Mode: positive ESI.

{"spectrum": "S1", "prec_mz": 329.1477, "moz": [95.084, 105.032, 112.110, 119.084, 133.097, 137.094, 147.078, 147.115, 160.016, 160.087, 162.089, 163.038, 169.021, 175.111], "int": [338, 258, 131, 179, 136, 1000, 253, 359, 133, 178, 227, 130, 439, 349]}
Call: Low-mass fragments fit 119.084 C9H11+, 112.110 C7H14N+. Retention time: 4.5 min.

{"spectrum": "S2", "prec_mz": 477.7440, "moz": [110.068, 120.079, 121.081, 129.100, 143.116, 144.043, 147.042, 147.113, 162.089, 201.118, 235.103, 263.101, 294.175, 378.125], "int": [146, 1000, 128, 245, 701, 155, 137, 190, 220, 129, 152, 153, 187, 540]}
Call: No annotation. Retention time: 4.5 min.

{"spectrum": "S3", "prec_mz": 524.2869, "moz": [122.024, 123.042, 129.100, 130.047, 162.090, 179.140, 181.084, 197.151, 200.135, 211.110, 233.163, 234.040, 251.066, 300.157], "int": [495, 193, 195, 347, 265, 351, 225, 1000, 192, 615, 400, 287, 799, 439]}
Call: No annotation. Retention time: 4.6 min.

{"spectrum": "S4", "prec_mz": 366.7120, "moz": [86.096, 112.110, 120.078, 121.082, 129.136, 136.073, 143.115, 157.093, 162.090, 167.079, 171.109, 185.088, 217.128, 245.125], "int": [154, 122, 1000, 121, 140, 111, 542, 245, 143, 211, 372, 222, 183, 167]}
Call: Low-mass fragments fit 129.136 C7H17N2+, 112.110 C7H14N+, 86.096 C5H12N+. Retention time: 4.6 min.

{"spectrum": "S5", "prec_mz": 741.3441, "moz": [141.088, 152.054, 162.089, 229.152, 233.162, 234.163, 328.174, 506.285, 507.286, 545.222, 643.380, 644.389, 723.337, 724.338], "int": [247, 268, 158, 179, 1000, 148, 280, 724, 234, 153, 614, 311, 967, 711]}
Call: Not annotated. Retention time: 4.7 min.

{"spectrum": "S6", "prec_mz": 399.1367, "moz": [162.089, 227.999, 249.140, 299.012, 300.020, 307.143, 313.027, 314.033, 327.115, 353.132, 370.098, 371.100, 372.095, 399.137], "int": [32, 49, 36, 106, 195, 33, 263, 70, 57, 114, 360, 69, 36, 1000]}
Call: Neutral losses: CH2O2 to 353.132. Tentative formulas, best first: C21H23N2O4S+ (75% of fragment height). Retention time: 4.7 min.

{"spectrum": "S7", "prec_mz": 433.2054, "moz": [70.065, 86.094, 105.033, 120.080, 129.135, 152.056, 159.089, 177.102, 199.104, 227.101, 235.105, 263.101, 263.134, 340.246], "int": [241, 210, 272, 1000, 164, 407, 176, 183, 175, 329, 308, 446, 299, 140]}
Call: Low-mass fragments fit 120.080 C8H10N+, 70.065 C4H8N+. Tentative formulas, best first: C21H29N4O6+ (84% of fragment height). Retention time: 4.7 min.

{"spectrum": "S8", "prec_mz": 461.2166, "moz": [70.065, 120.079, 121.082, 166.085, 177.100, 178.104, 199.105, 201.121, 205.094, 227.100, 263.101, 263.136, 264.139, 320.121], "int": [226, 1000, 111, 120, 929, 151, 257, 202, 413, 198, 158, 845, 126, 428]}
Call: Low-mass fragments fit 70.065 C4H8N+. Retention time: 4.7 min.

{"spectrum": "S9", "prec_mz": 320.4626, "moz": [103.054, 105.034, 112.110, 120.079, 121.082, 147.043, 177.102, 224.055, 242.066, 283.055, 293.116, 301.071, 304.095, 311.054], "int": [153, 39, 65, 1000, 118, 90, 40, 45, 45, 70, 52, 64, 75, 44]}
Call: Low-mass fragments fit 112.110 C7H14N+, 103.054 C8H7+. Retention time: 4.7 min.

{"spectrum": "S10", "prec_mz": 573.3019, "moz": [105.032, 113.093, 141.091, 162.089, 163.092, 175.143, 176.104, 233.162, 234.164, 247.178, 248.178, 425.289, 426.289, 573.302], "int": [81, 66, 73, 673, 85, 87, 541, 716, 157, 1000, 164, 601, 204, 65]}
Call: Low-mass fragments fit 141.091 C8H13O2+. Retention time: 4.8 min.

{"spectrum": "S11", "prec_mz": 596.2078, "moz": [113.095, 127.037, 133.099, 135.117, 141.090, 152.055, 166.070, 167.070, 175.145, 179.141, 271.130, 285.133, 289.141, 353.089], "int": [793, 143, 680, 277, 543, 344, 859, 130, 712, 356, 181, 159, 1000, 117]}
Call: Low-mass fragments fit 135.117 C10H15+. Tentative formulas, best first: C31H34NO11+ (97% of fragment height). Retention time: 4.8 min.

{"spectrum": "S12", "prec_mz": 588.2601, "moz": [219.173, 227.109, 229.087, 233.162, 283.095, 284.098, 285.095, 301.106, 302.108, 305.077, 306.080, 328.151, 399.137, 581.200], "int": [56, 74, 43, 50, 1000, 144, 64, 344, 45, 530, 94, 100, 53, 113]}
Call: Tentative formulas, best first: C27H42NO13+ (89% of fragment height). Retention time: 5.0 min.

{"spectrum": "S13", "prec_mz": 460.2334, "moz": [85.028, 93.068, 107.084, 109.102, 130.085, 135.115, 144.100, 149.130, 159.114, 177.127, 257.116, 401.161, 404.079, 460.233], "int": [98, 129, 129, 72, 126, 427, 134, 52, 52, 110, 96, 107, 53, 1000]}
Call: Neutral losses: C3H9N to 401.161. Low-mass fragments fit 109.102 C8H13+, 85.028 C4H5O2+. Retention time: 5.0 min.

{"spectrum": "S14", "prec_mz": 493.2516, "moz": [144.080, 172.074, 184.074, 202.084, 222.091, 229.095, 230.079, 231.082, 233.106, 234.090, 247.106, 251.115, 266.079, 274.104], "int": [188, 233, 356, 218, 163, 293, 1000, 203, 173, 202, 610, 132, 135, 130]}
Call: Low-mass fragments fit 144.080 C10H10N+. Tentative formulas, best first: C25H37N2O8+ (100% of fragment height). Retention time: 5.1 min.

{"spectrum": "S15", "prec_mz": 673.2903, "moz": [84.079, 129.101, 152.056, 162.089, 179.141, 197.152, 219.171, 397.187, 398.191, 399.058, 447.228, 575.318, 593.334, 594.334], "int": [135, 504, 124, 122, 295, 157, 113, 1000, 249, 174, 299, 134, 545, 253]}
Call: Neutral losses: SO3 to 593.334. Low-mass fragments fit 84.079 C5H10N+. Retention time: 5.1 min.

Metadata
Source given for the study: food metagenome
Instrument: maXis
Method: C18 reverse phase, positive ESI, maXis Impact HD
Material: food
Extract: ethanol-water
Data set: GFOP - Food - Plate1-26;28
Repository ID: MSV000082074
